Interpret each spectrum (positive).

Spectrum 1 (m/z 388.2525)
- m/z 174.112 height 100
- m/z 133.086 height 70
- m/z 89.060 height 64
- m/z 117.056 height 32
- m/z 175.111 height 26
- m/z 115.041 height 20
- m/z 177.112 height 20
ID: Best ion formula, uncertain: C16H38NO9+. Estimated probability 0.57. It comes off at 173 s.
Fragment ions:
  89.060 = C4H9O2+
  115.041 = C5H7O3+
  117.056 = C5H9O3+
  133.086 = C6H13O3+
  174.112 = C8H16NO3+
  175.111 = C12H15O+
  177.112 = C8H17O4+

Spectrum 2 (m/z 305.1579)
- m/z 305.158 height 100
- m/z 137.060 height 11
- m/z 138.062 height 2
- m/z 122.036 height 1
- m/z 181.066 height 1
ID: [M+Na]+ of C12H26O7, probably Hexaethylene glycol, OCCOCCOCCOCCOCCOCCO. This ion alone may not settle the call. Estimated probability 0.76. It comes off at 134 s.
Fragment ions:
  137.060 = C8H9O2+
  305.158 = C12H26NaO7+ precursor

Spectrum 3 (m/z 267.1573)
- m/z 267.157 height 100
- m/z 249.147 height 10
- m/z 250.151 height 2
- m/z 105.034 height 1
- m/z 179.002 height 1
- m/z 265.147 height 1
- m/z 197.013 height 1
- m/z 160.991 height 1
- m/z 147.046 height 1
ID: Tentatively Brassylic acid, O=C(O)CCCCCCCCCCCC(=O)O or a related isomer (C13H24O4, [M+Na]+). Estimated probability 0.54. It comes off at 207 s.
Structure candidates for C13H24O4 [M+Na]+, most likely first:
  Brassylic acid, O=C(O)CCCCCCCCCCCC(=O)O: 38%
  other: 62%
Fragment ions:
  105.034 = C7H5O+
  249.147 = C13H22NaO3+
  267.157 = C13H24NaO4+ precursor

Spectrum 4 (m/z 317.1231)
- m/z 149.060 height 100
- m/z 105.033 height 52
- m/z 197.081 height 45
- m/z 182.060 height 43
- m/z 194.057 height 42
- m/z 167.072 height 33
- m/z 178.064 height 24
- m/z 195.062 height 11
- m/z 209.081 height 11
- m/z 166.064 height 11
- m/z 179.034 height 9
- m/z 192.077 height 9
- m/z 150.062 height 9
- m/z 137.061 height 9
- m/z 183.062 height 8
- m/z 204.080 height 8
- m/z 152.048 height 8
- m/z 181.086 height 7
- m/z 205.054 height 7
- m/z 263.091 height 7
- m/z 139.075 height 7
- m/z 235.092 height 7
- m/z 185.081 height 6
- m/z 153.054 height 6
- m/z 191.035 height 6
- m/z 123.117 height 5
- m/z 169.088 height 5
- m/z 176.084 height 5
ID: Likely formula C14H20O8 ([M+H]+, ion C14H21O8+). A better scan would help confirm this. Estimated probability 0.77. It comes off at 156 s.
Fragment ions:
  105.033 = C7H5O+
  123.117 = C9H15+
  137.061 = C8H9O2+
  139.075 = C8H11O2+
  149.060 = C9H9O2+
  153.054 = C8H9O3+
  167.072 = C9H11O3+
  181.086 = C10H13O3+
  185.081 = C9H13O4+
  197.081 = C10H13O4+
  209.081 = C11H13O4+
  263.091 = C14H15O5+

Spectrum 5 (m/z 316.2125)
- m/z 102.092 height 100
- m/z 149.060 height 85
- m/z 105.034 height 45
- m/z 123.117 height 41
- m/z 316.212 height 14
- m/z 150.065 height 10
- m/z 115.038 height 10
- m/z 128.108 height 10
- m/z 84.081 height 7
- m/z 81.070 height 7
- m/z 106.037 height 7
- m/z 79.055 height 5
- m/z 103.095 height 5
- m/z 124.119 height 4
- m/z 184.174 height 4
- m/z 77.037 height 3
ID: Likely formula C16H29NO5 ([M+H]+, ion C16H30NO5+). Estimated probability 0.89. It comes off at 150 s.
Structure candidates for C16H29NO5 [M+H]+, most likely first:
  COC(=O)CCC(=O)OCCN1C(C)(C)CC(O)CC1(C)C: 21%
  COC(=O)CCC(=O)OC1CC(C)(C)N(CCO)C(C)(C)C1 (in silico): 6%
  other: 73%
Fragment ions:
  79.055 = C6H7+
  81.070 = C6H9+
  84.081 = C5H10N+
  102.092 = C5H12NO+
  105.034 = C7H5O+
  115.038 = C5H7O3+
  123.117 = C9H15+
  128.108 = C7H14NO+
  149.060 = C9H9O2+
  316.212 = C16H30NO5+ precursor

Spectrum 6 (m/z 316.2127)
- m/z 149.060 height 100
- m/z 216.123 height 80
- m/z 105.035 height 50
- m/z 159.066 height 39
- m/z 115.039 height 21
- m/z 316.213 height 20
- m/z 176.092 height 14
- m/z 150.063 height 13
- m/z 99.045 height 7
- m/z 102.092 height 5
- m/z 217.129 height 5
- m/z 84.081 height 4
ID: Tentatively COC(=O)CCC(=O)OCCN1C(C)(C)CC(O)CC1(C)C or a related isomer (C16H29NO5, [M+H]+). Estimated probability 0.52. It comes off at 104 s.
Structure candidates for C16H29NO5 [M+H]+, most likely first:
  COC(=O)CCC(=O)OCCN1C(C)(C)CC(O)CC1(C)C: 41%
  C=C(CC(=O)OC)OOCCN1C(C)(C)CC(O)CC1(C)C: 7%
  COC(=O)CCC(=O)OCCN1C(C)(C)CCC(O)C1(C)C: 5%
  other: 47%
Fragment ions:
  84.081 = C5H10N+
  99.045 = C5H7O2+
  102.092 = C5H12NO+
  105.035 = C7H5O+
  115.039 = C5H7O3+
  149.060 = C9H9O2+
  159.066 = C7H11O4+
  176.092 = C7H14NO4+
  216.123 = C10H18NO4+
  316.213 = C16H30NO5+ precursor

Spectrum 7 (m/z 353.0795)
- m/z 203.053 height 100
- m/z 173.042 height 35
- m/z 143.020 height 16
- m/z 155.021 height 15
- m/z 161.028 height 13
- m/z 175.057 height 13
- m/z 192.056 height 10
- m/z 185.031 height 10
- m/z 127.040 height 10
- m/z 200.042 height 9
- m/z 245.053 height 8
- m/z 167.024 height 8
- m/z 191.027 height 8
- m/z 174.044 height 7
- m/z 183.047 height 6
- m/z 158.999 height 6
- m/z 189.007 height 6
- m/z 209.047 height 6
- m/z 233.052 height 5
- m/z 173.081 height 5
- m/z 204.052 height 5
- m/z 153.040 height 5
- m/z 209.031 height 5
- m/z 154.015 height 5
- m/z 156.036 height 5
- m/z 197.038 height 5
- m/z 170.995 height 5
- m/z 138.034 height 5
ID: Ranked ion formulas (unconfirmed): C15H17N2O6S+, score 0.18. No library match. It comes off at 15 s.

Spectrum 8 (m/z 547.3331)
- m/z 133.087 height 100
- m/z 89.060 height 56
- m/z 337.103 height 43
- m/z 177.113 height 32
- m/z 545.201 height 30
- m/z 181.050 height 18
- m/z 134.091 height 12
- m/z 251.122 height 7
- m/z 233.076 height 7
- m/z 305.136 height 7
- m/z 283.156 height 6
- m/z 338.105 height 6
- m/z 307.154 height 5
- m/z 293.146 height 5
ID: [M+H]+ of C24H50O13, probably dodecaethylene glycol, OCCOCCOCCOCCOCCOCCOCCOCCOCCOCCOCCOCCO. Estimated probability 0.76. It comes off at 199 s.
Structure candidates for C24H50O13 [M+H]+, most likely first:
  dodecaethylene glycol, OCCOCCOCCOCCOCCOCCOCCOCCOCCOCCOCCOCCO: 76%
  other: 24%
Fragment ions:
  89.060 = C4H9O2+
  133.087 = C6H13O3+
  177.113 = C8H17O4+
  181.050 = C9H9O4+
  283.156 = C15H23O5+

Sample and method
Organism or sample type: Homo sapiens
Mass spectrometer: maXis
Study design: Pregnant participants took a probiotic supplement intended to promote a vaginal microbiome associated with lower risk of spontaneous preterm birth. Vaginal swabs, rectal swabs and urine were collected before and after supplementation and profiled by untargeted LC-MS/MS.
Material: rectal swab
Treatment: after probiotic supplement
Clinical group: pregnant
Method: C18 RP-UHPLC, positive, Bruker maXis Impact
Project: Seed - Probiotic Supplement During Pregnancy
